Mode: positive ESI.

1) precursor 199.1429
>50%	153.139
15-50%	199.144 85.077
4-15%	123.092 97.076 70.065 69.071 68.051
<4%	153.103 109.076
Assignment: C10H19N2O2+; most likely C10H18N2O2 as [M+H]+. No structure assigned. Likely class: Carboxylic acids and derivatives. (p = 0.82). RT 2.8 min.
Peak assignments: 199.144: C10H19N2O2+ (precursor); 153.139: C9H17N2+ loss of CH2O2; 123.092: C7H11N2+ loss of C3H8O2; 97.076: C5H9N2+; 70.065: C4H8N+
Structure candidates for C10H18N2O2 [M+H]+, most likely first: CCC(C)C(NC1=NCCC1)C(=O)O (in silico) 0.15; 3-methyl-2-(3-methyl-2H-imidazol-1-yl)pentanoic acid, CCC(C)C(C(=O)O)N1C=CN(C)C1 0.03; CCC(C)C(NCCCC#N)C(=O)O (in silico) 0.03; not listed 0.79

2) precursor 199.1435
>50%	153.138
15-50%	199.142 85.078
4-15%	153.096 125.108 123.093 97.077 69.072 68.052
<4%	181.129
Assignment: C10H19N2O2+; most likely C10H18N2O2 as [M+H]+. No structure assigned. This scan alone may not settle the call. (p = 0.92). RT 2.8 min.
Peak assignments: 199.142: C10H19N2O2+ (precursor); 153.138: C9H17N2+ loss of CH2O2; 125.108: C7H13N2+ loss of C3H6O2; 123.093: C7H11N2+ loss of C3H8O2; 97.077: C5H9N2+
Structure candidates for C10H18N2O2 [M+H]+, most likely first: 2-(3-cyanopropylamino)-4-methylpentanoic acid, CC(C)CC(NCCCC#N)C(=O)O 0.38; 2-(3,4-dihydro-2H-pyrrol-5-ylamino)-4-methylpentanoic acid, CC(C)CC(NC1=NCCC1)C(=O)O 0.21; not listed 0.41

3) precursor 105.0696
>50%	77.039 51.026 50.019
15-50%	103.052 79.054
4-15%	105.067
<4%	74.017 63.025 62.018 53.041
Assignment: Ion formula C8H9+; adduct and structure open. This scan alone may not settle the call. Much of the strong signal is not assigned to this ion. RT 2.8 min.

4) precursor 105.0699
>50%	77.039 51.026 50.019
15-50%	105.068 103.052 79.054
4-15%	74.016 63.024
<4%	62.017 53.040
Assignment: Ion formula C8H9+; adduct and structure open. This scan alone may not settle the call. Much of the strong signal is not assigned to this ion. RT 2.7 min.

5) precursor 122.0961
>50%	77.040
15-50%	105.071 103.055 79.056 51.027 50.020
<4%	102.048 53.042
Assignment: Ion formula C8H12N+; adduct and structure open. This ion alone may not settle the call. Much of the strong signal is not assigned to this ion. RT 2.7 min.

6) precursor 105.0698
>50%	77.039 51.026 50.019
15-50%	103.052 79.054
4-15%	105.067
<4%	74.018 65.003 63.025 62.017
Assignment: Ion formula C8H9+; adduct and structure open. This scan alone may not settle the call. Much of the strong signal is not assigned to this ion. RT 2.8 min.

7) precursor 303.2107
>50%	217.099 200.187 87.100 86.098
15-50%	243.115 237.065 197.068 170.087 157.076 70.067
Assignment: Small ions: 86.098 C5H12N+. RT 2.8 min.

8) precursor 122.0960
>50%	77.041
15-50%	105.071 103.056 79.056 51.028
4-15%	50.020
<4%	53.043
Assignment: Best ion formula, uncertain: C8H12N+. This ion alone may not settle the call. Much of the strong signal is not assigned to this ion. RT 2.8 min.

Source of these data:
Source given for the study: vinegar
MS platform: Agilent 5977B,  TripleTOF5600
Sample metadata: material: commercial vinegar
Project: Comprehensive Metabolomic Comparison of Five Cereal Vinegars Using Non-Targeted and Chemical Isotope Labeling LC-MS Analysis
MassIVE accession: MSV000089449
